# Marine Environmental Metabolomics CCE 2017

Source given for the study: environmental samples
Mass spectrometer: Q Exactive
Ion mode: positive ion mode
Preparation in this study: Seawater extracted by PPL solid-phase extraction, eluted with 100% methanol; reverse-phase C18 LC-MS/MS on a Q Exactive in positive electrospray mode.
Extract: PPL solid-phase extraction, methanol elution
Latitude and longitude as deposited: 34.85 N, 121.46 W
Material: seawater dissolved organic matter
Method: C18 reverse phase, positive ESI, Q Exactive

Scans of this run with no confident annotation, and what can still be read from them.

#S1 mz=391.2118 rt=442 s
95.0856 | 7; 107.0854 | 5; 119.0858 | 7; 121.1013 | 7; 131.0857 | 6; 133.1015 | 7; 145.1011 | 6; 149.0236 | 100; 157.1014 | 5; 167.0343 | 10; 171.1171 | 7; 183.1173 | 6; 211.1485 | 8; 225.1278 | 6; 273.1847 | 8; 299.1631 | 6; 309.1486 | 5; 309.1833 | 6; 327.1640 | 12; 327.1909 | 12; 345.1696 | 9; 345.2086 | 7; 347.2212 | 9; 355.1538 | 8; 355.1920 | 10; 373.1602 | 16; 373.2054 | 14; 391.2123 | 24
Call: By mass alone: 171.1171 C13H15+, 157.1014 C12H13+, 145.1011 C11H13+, 133.1015 C10H13+, 131.0857 C10H11+, 121.1013 C9H13+, 119.0858 C9H11+, 107.0854 C8H11+, 95.0856 C7H11+.

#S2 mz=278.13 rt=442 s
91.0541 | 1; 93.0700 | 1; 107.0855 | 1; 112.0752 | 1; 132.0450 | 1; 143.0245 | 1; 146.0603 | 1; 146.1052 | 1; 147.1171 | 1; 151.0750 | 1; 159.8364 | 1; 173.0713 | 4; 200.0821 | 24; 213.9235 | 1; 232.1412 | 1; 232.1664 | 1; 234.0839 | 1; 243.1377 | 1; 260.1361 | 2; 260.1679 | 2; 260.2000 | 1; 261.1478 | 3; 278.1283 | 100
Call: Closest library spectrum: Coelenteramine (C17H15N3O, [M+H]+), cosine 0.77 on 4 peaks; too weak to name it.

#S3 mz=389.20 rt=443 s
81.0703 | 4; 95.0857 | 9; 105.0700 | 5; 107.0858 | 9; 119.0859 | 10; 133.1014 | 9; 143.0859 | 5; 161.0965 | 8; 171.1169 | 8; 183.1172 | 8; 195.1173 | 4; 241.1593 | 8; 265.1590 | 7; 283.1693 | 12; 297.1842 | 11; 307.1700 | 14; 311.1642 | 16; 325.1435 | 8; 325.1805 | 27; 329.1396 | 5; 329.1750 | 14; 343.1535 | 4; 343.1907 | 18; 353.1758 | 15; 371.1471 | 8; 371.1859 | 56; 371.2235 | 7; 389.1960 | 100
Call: By mass alone: 171.1169 C13H15+, 143.0859 C11H11+, 133.1014 C10H13+, 119.0859 C9H11+, 107.0858 C8H11+, 105.0700 C8H9+, 95.0857 C7H11+, 81.0703 C6H9+.

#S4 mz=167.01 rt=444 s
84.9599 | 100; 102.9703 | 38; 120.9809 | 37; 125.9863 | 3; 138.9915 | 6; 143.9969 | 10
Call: Probably not a sample metabolite as such: calcium adduct ion, CaC3H8N2O2Na+.

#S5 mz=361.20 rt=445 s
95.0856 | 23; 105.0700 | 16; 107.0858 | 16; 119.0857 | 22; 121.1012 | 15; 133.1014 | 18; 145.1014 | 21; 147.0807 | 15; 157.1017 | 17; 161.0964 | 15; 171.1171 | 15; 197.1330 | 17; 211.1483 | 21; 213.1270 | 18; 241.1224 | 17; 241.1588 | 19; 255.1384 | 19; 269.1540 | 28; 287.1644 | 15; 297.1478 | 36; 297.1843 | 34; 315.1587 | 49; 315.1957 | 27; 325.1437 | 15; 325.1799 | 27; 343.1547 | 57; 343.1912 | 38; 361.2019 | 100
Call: By mass alone: 171.1171 C13H15+, 157.1017 C12H13+, 145.1014 C11H13+, 133.1014 C10H13+, 121.1012 C9H13+, 119.0857 C9H11+, 107.0858 C8H11+, 105.0700 C8H9+, 95.0856 C7H11+.

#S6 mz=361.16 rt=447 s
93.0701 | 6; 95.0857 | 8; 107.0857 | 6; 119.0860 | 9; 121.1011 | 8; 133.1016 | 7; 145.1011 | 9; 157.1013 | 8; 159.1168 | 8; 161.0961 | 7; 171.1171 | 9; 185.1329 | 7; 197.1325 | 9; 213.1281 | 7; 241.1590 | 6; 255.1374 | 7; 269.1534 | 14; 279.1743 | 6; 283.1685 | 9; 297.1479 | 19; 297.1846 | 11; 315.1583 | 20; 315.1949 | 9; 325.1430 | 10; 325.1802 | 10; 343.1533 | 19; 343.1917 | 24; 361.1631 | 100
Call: By mass alone: 171.1171 C13H15+, 159.1168 C12H15+, 157.1013 C12H13+, 145.1011 C11H13+, 133.1016 C10H13+, 121.1011 C9H13+, 119.0860 C9H11+, 107.0857 C8H11+, 95.0857 C7H11+, 93.0701 C7H9+.

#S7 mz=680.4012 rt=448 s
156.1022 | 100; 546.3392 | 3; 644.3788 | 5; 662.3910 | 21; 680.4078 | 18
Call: By mass alone: 156.1022 C8H14NO2+.

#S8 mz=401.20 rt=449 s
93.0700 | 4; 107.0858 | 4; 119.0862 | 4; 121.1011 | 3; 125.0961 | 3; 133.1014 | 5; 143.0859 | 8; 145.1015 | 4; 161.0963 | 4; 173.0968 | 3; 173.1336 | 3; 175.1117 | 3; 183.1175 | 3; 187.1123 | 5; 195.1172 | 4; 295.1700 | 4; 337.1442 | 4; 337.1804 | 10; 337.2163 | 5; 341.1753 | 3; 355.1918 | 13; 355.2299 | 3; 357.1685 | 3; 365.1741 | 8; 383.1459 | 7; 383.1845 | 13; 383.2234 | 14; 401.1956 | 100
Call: By mass alone: 145.1015 C11H13+, 143.0859 C11H11+, 133.1014 C10H13+, 125.0961 C8H13O+, 121.1011 C9H13+, 119.0862 C9H11+, 107.0858 C8H11+, 93.0700 C7H9+.

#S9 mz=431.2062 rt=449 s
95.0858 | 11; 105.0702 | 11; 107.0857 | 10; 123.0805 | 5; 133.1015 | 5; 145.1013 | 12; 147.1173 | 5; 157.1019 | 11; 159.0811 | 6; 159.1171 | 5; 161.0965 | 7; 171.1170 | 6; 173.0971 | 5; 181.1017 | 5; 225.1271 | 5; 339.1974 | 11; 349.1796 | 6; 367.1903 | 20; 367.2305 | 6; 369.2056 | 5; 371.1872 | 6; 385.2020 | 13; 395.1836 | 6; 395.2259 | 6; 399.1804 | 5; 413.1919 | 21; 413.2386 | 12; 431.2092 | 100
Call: By mass alone: 171.1170 C13H15+, 159.1171 C12H15+, 147.1173 C11H15+, 145.1013 C11H13+, 133.1015 C10H13+, 123.0805 C8H11O+, 107.0857 C8H11+, 105.0702 C8H9+, 95.0858 C7H11+.

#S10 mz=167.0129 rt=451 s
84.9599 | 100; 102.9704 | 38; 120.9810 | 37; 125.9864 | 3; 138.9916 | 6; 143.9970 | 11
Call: Likely inorganic or metal-containing ion.

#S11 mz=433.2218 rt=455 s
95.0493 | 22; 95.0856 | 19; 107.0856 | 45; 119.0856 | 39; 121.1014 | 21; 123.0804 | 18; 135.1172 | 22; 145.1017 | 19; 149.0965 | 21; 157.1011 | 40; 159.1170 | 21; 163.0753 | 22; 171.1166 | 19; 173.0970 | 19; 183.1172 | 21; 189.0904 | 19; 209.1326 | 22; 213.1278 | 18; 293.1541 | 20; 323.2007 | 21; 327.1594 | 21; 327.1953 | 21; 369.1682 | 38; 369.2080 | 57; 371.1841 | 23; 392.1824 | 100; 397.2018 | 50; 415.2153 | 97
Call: By mass alone: 171.1166 C13H15+, 159.1170 C12H15+, 157.1011 C12H13+, 149.0965 C10H13O+, 145.1017 C11H13+, 135.1172 C10H15+, 123.0804 C8H11O+, 121.1014 C9H13+, 119.0856 C9H11+, 107.0856 C8H11+, 95.0856 C7H11+, 95.0493 C6H7O+.

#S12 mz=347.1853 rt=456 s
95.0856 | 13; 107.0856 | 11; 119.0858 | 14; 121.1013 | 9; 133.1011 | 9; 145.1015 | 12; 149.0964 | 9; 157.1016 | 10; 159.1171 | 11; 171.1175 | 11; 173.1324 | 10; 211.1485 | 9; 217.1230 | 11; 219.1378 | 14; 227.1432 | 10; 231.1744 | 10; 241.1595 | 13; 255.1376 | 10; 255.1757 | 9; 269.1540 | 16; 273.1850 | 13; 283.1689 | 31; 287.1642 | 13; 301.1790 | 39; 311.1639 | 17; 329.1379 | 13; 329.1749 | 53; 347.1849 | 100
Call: By mass alone: 173.1324 C13H17+, 171.1175 C13H15+, 159.1171 C12H15+, 157.1016 C12H13+, 149.0964 C10H13O+, 145.1015 C11H13+, 133.1011 C10H13+, 121.1013 C9H13+, 119.0858 C9H11+, 107.0856 C8H11+, 95.0856 C7H11+.

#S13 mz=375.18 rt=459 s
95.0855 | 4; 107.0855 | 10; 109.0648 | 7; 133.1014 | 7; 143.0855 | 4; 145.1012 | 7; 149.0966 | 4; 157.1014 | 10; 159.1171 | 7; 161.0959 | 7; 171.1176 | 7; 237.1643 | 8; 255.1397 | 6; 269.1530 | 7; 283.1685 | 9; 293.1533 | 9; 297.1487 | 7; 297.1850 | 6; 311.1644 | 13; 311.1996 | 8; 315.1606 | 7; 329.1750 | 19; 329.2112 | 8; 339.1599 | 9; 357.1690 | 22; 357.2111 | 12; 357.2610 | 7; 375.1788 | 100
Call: By mass alone: 171.1176 C13H15+, 161.0959 C11H13O+, 159.1171 C12H15+, 157.1014 C12H13+, 149.0966 C10H13O+, 145.1012 C11H13+, 143.0855 C11H11+, 133.1014 C10H13+, 109.0648 C7H9O+, 107.0855 C8H11+, 95.0855 C7H11+.

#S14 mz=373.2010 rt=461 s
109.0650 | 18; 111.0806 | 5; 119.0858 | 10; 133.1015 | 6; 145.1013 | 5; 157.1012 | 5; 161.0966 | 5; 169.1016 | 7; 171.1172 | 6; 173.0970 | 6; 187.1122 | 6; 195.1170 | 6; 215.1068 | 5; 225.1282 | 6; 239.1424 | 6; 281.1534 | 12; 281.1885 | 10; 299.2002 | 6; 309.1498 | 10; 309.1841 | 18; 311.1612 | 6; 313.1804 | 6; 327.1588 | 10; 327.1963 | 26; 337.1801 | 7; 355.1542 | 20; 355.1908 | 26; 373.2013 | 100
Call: By mass alone: 171.1172 C13H15+, 169.1016 C13H13+, 157.1012 C12H13+, 145.1013 C11H13+, 133.1015 C10H13+, 119.0858 C9H11+, 111.0806 C7H11O+, 109.0650 C7H9O+.

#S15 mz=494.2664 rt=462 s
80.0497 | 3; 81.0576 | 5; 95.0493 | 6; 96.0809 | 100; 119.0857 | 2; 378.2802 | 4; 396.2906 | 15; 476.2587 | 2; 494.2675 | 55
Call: By mass alone: 96.0809 C6H10N+, 95.0493 C6H7O+.

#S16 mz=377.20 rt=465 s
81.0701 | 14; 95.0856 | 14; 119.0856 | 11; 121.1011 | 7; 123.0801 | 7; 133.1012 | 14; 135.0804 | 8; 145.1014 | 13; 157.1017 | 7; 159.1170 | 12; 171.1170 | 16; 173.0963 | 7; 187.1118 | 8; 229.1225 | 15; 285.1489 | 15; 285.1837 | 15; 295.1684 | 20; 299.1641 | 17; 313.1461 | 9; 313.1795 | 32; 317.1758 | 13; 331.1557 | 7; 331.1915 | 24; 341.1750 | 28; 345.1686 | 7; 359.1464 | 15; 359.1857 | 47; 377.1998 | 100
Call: By mass alone: 171.1170 C13H15+, 159.1170 C12H15+, 157.1017 C12H13+, 145.1014 C11H13+, 135.0804 C9H11O+, 133.1012 C10H13+, 123.0801 C8H11O+, 121.1011 C9H13+, 119.0856 C9H11+, 95.0856 C7H11+, 81.0701 C6H9+.

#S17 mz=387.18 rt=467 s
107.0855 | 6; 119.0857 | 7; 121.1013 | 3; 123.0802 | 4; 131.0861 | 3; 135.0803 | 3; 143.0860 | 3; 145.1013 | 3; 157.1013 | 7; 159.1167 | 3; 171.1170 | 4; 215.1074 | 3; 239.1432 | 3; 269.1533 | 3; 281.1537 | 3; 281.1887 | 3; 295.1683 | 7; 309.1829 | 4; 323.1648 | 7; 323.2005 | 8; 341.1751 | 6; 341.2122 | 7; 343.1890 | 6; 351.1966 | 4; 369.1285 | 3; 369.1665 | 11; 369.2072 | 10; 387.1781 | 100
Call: By mass alone: 171.1170 C13H15+, 159.1167 C12H15+, 157.1013 C12H13+, 145.1013 C11H13+, 143.0860 C11H11+, 135.0803 C9H11O+, 131.0861 C10H11+, 123.0802 C8H11O+, 121.1013 C9H13+, 119.0857 C9H11+, 107.0855 C8H11+.

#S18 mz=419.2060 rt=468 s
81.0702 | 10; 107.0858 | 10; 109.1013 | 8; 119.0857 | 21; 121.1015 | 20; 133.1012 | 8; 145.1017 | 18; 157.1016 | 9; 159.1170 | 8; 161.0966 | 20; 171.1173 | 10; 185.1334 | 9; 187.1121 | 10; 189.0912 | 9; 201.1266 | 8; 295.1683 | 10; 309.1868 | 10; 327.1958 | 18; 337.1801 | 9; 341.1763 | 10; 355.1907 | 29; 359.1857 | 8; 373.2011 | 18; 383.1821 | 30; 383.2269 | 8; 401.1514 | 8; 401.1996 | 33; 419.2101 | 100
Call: By mass alone: 171.1173 C13H15+, 159.1170 C12H15+, 157.1016 C12H13+, 145.1017 C11H13+, 133.1012 C10H13+, 121.1015 C9H13+, 119.0857 C9H11+, 109.1013 C8H13+, 107.0858 C8H11+, 81.0702 C6H9+.

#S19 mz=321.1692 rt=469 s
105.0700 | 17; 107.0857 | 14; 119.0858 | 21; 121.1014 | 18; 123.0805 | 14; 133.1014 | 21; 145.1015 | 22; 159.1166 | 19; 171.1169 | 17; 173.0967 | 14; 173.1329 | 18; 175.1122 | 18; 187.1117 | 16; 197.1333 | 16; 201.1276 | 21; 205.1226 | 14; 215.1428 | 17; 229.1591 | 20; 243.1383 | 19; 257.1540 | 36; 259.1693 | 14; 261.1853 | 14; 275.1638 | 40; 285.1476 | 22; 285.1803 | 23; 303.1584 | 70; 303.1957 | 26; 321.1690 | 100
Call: By mass alone: 173.1329 C13H17+, 171.1169 C13H15+, 159.1166 C12H15+, 145.1015 C11H13+, 133.1014 C10H13+, 123.0805 C8H11O+, 121.1014 C9H13+, 119.0858 C9H11+, 107.0857 C8H11+, 105.0700 C8H9+.
